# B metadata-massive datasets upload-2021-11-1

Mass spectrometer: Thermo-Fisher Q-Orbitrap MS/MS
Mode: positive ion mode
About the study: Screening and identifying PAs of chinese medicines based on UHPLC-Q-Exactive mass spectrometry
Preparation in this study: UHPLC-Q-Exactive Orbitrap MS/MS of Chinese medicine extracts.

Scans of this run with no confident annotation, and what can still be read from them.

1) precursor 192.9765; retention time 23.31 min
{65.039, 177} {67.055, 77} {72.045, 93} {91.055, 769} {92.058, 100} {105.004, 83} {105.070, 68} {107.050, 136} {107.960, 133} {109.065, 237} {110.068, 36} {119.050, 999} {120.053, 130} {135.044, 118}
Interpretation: No formula scored well. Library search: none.

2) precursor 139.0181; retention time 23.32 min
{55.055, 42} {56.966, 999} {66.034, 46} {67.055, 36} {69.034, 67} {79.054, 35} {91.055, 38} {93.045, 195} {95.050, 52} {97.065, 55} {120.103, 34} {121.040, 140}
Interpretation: No formula scored well. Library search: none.

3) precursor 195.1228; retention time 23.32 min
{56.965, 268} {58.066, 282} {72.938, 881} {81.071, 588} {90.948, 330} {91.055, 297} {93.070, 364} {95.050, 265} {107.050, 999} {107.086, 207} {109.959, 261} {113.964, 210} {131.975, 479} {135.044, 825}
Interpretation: Tentative composition C8H19O5+. Some main peaks are unassigned, so the spectrum may be mixed.
